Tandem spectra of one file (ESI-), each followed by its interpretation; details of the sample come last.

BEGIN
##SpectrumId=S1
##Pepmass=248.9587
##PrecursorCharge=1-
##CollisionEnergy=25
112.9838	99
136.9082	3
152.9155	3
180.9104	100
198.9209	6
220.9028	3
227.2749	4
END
Likely inorganic or metal-containing ion. Confidence 0.80. The spectrum may be mixed. tR 34 s.

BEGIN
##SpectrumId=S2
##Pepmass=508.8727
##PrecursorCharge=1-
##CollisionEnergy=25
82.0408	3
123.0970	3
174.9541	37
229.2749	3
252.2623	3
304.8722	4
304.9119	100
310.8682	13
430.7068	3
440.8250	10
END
Likely inorganic or metal-containing ion. Confidence 0.80. tR 34 s.

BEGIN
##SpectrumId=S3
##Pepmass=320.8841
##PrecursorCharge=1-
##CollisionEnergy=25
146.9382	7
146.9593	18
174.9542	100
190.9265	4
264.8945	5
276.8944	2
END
Likely inorganic or metal-containing ion. Confidence 0.80. tR 34 s.

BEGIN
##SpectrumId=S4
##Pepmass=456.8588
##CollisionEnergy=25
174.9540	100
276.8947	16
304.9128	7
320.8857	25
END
Likely inorganic or metal-containing ion. Confidence 0.80. tR 34 s.

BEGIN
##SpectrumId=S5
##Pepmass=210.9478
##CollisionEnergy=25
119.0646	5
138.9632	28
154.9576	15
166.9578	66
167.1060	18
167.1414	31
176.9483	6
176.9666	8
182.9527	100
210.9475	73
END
Likely inorganic or metal-containing ion. Confidence 0.80. tR 35 s.

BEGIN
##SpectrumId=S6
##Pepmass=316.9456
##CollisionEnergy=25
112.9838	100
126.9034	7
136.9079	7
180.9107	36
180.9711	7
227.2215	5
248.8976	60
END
Likely inorganic or metal-containing ion. Confidence 0.80. The spectrum may be mixed. tR 35 s.

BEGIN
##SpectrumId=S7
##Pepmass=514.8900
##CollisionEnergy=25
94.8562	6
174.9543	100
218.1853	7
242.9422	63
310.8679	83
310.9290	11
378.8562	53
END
Likely inorganic or metal-containing ion. Confidence 0.80. tR 35 s.

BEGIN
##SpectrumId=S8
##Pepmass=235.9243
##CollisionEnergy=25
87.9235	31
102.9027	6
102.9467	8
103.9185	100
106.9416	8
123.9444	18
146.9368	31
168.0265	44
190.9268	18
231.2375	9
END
Likely inorganic or metal-containing ion. Confidence 0.80. tR 35 s.

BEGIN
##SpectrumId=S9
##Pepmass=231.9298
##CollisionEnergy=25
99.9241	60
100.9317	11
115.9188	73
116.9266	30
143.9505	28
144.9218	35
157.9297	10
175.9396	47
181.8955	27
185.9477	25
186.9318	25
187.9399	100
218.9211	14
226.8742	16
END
Likely inorganic or metal-containing ion. Confidence 0.80. tR 35 s.

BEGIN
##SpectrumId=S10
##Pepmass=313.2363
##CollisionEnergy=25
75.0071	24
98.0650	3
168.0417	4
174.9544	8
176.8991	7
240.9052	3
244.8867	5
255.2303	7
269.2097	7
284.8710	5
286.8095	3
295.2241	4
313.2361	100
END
Tentative composition C18H33O4-. tR 36 s.

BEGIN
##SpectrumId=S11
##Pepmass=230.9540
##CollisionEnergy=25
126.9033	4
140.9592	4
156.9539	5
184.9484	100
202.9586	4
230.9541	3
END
Likely inorganic or metal-containing ion. Confidence 0.80. tR 36 s.

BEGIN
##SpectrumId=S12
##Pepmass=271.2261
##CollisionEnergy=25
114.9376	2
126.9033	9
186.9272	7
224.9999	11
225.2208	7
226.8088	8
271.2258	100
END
Tentative composition C16H31O3-. tR 36 s.

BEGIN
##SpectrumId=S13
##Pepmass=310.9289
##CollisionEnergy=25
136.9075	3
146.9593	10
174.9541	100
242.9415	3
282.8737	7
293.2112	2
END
Likely inorganic or metal-containing ion. Confidence 0.80. tR 37 s.

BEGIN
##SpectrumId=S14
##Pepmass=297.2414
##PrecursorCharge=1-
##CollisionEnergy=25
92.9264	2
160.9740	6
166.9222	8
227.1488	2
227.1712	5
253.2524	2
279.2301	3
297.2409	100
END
Main product ions: 279.2301 C18H31O2-, 253.2524 C17H33O-. Tentative composition C18H33O3-. tR 37 s.

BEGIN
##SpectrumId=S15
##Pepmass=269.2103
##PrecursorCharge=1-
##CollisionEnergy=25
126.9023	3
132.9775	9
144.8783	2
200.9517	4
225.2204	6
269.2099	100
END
Tentative composition C16H29O3-. A better scan would help confirm this. tR 37 s.

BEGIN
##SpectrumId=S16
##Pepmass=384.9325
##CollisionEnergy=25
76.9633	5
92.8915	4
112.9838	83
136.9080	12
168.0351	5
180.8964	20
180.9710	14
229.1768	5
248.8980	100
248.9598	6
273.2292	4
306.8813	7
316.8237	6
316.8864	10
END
Likely inorganic or metal-containing ion. Confidence 0.80. tR 37 s.

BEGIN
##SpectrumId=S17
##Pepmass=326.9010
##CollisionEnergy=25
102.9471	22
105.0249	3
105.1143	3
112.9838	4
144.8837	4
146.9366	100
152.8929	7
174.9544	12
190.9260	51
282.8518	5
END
Likely inorganic or metal-containing ion. Confidence 0.80. tR 37 s.

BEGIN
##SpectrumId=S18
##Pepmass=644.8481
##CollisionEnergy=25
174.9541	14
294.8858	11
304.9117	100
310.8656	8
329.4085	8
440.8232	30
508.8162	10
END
Likely inorganic or metal-containing ion. Confidence 0.80. tR 37 s.

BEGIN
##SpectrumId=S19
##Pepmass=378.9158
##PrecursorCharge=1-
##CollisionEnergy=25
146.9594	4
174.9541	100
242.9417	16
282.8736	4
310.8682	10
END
Likely inorganic or metal-containing ion. Confidence 0.80. tR 38 s.

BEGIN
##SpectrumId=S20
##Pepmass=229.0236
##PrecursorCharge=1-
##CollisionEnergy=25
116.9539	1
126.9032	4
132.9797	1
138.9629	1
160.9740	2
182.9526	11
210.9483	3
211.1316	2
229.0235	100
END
Likely inorganic or metal-containing ion. Confidence 0.80. tR 38 s.

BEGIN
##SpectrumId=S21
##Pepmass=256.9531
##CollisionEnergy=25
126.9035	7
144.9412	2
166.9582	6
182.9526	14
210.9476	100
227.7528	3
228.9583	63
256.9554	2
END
Likely inorganic or metal-containing ion. Confidence 0.80. tR 38 s.

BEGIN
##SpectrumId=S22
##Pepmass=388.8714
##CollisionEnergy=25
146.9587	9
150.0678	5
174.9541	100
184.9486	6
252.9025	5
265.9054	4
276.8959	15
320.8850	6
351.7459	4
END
Likely inorganic or metal-containing ion. Confidence 0.80. tR 38 s.

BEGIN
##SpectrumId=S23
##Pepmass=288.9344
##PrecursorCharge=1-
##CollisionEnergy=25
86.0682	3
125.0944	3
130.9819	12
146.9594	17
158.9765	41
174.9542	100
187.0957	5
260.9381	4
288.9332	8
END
Likely inorganic or metal-containing ion. Confidence 0.80. tR 39 s.

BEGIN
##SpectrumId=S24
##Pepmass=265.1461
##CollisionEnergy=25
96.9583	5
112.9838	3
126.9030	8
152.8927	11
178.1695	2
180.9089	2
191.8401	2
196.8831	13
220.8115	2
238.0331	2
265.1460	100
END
Likely inorganic or metal-containing ion. Confidence 0.80. tR 39 s.

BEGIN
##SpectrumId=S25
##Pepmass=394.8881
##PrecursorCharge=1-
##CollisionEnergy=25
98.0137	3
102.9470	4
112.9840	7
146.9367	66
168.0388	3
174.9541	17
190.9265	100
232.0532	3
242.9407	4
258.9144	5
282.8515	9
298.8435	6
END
Likely inorganic or metal-containing ion. Confidence 0.80. tR 39 s.

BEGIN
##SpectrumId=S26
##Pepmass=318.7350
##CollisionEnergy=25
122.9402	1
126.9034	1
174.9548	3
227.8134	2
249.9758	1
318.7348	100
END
Likely inorganic or metal-containing ion. Confidence 0.65. tR 39 s.

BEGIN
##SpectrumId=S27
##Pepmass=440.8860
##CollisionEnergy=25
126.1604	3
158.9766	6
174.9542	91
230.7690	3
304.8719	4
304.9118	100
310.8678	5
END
Likely inorganic or metal-containing ion. Confidence 0.80. tR 39 s.

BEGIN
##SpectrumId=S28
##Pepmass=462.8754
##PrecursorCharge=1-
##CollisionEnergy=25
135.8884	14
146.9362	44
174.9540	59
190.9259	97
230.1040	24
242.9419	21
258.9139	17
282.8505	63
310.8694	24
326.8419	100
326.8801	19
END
Likely inorganic or metal-containing ion. Confidence 0.80. tR 40 s.

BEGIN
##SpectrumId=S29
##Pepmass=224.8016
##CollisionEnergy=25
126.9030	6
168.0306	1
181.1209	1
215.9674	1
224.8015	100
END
Likely inorganic or metal-containing ion. A better scan would help confirm this. Confidence 0.78. tR 40 s.

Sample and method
Organism or sample type: Mus musculus
Instrument: Thermo Q Exactive Plus Orbitrap
Sample: genotype: LBP overexpression knock-in (LBP KI/KI); treatment: normal diet; time: 16 weeks; material: liver; method: negative mode, reversed phase C18; chromatography: Reversed phase; ACQUITY UPLC CSH C18 (100 x 2.1mm,1.7um)
Data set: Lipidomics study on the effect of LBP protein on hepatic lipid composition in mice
